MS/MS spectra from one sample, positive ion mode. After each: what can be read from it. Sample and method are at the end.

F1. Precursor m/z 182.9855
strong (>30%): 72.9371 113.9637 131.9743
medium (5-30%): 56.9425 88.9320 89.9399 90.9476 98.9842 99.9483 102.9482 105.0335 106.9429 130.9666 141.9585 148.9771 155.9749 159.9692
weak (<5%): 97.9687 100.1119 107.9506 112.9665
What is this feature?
Reads as inorganic or metal-containing ion. tR 1770 s.

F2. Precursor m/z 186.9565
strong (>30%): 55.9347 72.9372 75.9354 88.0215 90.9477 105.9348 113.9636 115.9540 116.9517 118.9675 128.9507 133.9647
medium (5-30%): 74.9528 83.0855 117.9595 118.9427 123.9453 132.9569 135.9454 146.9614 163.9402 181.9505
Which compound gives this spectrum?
Reads as inorganic or metal-containing ion. tR 1617 s.

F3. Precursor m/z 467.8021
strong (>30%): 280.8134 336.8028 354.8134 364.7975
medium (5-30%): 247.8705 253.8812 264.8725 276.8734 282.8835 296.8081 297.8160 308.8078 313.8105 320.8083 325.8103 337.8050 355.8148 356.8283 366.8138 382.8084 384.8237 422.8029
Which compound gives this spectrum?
Reads as inorganic or metal-containing ion. tR 1630 s.

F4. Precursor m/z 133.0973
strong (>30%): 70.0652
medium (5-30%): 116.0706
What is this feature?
Tentatively Ornithine, NCCCC(N)C(=O)O (C5H12N2O2, [M+H]+). Class: Carboxylic acids and derivatives. tR 1184 s.
Peak formulas, by exact mass: 70.0652 C4H8N+ loss of CH5NO2; 116.0706 C5H10NO2+ loss of NH3
Ranked candidates for C5H12N2O2 [M+H]+: Ornithine, NCCCC(N)C(=O)O, p=67%; other, p=33%

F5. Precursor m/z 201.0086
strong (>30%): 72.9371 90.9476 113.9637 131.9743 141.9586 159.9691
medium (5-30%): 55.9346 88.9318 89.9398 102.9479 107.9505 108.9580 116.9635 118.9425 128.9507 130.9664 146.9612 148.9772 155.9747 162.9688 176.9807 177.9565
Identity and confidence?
Reads as inorganic or metal-containing ion. tR 1617 s.

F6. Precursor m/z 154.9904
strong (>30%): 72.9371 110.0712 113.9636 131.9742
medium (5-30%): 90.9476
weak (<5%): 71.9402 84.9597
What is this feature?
Reads as inorganic or metal-containing ion. tR 1410 s.

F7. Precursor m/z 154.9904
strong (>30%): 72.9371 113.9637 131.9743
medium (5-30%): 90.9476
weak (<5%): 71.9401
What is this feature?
Reads as inorganic or metal-containing ion. tR 1797 s.

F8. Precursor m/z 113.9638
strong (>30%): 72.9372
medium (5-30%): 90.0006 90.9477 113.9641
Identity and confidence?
Probably not a sample metabolite as such: iron adduct ion, FeC2H4NO+. tR 1768 s.

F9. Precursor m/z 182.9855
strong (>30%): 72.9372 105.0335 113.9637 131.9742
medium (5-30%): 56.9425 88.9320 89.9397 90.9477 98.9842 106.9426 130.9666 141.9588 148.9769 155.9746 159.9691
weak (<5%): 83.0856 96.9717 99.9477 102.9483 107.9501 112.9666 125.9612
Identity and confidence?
Reads as inorganic or metal-containing ion. tR 1747 s.

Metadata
Species: Mus musculus
Preparation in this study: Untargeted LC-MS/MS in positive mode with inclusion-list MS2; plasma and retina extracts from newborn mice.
Method: positive mode LC-MS/MS
Dataset: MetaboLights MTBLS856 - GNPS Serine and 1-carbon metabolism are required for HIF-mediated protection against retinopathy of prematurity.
Keywords: GNPS Metabolomics MetaboLights
Repository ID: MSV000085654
